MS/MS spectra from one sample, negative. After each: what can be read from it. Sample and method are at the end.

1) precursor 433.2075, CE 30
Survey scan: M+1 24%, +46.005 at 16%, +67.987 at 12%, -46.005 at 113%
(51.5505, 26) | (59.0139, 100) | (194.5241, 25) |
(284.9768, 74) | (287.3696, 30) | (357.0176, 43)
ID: Ion formula probably C20H33O10-. A better scan would help confirm this. Much of the strong signal is not assigned to this ion. RT 1.9 min.

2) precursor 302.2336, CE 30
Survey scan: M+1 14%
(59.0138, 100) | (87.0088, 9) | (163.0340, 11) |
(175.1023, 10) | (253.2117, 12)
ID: The ion is C16H32NO4-. A better scan would help confirm this. Confidence 0.93. RT 1.9 min.
Peak formulas, by exact mass: 59.0138 C2H3O2-; 87.0088 C3H3O3-

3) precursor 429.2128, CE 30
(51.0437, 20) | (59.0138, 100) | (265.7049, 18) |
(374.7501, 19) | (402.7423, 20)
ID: Ion formula probably C21H33O9-. A better scan would help confirm this. Confidence 0.83. The spectrum may be mixed. RT 1.9 min.
Peak formulas, by exact mass: 59.0138 C2H3O2-

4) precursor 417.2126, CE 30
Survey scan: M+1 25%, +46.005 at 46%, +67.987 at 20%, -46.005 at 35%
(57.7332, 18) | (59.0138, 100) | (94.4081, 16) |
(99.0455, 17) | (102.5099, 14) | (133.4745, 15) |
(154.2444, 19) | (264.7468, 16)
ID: The ion is C20H33O9-. Confidence 0.90. RT 1.9 min.
Peak formulas, by exact mass: 59.0138 C2H3O2-; 99.0455 C5H7O2-

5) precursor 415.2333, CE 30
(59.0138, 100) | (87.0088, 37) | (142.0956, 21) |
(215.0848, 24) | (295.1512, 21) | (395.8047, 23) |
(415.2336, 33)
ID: Ion formula probably C21H35O8-. Confidence 0.65. The spectrum may be mixed. RT 1.9 min.
Peak formulas, by exact mass: 59.0138 C2H3O2-; 87.0088 C3H3O3-; 415.2336 precursor

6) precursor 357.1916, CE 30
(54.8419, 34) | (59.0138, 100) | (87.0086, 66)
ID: The ion is C18H29O7-. Confidence 0.97. The spectrum may be mixed. RT 1.9 min.
Peak formulas, by exact mass: 59.0138 C2H3O2-; 87.0086 C3H3O3-

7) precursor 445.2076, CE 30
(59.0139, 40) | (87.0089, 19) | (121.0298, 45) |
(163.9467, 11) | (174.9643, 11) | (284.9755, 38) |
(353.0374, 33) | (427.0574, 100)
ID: Reads as metal adduct ion. Confidence 0.51. The spectrum may be mixed. RT 1.9 min.

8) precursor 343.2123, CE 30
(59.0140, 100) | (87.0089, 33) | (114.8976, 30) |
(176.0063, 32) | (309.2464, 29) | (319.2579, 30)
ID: Ion formula probably C18H31O6-. Confidence 0.77. The spectrum may be mixed. RT 1.9 min.
Peak formulas, by exact mass: 59.0140 C2H3O2-; 87.0089 C3H3O3-

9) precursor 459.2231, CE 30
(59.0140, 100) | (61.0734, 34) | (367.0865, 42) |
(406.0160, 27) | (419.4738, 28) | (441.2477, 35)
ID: The ion is C22H35O10-. Another ion of the same compound would help confirm this. Much of the strong signal is not assigned to this ion. The spectrum may be mixed. RT 1.9 min.

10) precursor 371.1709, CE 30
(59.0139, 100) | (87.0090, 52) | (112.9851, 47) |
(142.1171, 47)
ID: Ion formula probably C18H27O8-. Confidence 0.69. The spectrum may be mixed. RT 1.9 min.
Peak formulas, by exact mass: 59.0139 C2H3O2-; 87.0090 C3H3O3-

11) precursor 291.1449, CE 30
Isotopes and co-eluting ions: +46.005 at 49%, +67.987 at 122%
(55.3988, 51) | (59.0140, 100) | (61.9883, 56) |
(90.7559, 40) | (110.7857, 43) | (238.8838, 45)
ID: The ion is C13H23O7-. Another ion of the same compound would help confirm this. Much of the strong signal is not assigned to this ion. RT 1.9 min.

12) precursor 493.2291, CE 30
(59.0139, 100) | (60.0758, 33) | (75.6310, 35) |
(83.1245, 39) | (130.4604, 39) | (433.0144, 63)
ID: Ion formula probably C22H37O12-. Another ion of the same compound would help confirm this. Much of the strong signal is not assigned to this ion. The spectrum may be mixed. RT 1.9 min.

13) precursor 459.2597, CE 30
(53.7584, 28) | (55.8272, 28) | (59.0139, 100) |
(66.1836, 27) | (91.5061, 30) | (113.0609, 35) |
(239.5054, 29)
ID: Ion formula probably C23H39O9-. The spectrum may be mixed. RT 1.9 min.

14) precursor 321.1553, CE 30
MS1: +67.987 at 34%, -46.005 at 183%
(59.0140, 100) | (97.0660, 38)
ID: Ion formula probably C14H25O8-. A better scan would help confirm this. Confidence 0.83. RT 1.9 min.
Peak formulas, by exact mass: 59.0140 C2H3O2-; 97.0660 C6H9O-

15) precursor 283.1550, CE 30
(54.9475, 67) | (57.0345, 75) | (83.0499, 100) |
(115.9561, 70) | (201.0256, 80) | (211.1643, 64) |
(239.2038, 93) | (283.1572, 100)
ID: Ion formula probably C15H23O5-. The spectrum may be mixed. RT 1.9 min.

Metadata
Organism or sample type: Caenorhabditis elegans
MS platform: Thermo Orbitrap ID-X Tribrid
Sample metadata: time: day 1 adult; material: whole worms (day 1 adults); genotype: osm-8(dr170) mutant; medium: NGM plates with OP50, 51 mM NaCl; method: negative mode lipidomics, C18; sample source: C.Elegans tissue
Study: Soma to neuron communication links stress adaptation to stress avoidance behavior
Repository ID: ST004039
